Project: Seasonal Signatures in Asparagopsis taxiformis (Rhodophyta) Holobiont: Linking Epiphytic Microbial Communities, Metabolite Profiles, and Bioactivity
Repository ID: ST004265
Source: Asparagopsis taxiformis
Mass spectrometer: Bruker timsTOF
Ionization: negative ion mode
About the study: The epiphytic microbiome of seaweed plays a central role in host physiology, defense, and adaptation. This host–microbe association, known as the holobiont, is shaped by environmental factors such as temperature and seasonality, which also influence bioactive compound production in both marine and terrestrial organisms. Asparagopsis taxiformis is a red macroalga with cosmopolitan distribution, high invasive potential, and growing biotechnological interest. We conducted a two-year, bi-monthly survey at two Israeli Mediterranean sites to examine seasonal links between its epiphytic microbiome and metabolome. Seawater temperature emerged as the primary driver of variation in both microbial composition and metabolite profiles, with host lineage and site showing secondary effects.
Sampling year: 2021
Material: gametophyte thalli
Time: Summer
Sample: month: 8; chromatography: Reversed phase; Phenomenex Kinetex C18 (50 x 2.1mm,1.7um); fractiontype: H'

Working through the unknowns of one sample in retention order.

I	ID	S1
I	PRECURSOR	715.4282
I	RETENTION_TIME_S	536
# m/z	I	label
137.0978	14.2	C9H13O-
163.0782	15.0
181.0862	100.0	C10H13O3-
182.0916	6.8
235.0839	7.6
253.0923	14.2	C9H17O8-
255.2334	100.0	C16H31O2-
305.2507	12.2
399.1657	13.9	C19H27O9-
400.1453	7.0
417.1804	31.2
491.3169	8.9
655.4068	36.0	C35H59O11- (loss of C2H4O2)
656.4088	11.8
-> Tentative composition C37H63O13-.

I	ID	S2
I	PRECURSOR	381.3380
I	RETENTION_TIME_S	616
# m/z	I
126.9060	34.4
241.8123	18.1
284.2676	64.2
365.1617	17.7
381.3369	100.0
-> The ion is C24H45O3-. This scan alone may not settle the call. Some main peaks are unassigned, so the spectrum may be mixed.

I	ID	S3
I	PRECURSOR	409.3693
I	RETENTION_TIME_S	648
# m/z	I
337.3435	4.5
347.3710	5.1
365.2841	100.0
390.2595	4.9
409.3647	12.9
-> Tentative composition C26H49O3-. This scan alone may not settle the call. Some main peaks are unassigned, so the spectrum may be mixed.

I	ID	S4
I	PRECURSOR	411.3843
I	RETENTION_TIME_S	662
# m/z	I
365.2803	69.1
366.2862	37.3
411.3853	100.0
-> Tentative composition C26H51O3-. This scan alone may not settle the call. Some main peaks are unassigned, so the spectrum may be mixed.

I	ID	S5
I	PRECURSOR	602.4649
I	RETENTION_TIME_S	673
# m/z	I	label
124.9246	13.7
126.9042	81.0
526.4371	12.2
556.4575	100.0	C32H62NO6- (loss of CH2O2)
557.4655	30.0
-> Tentative composition C33H64NO8-.
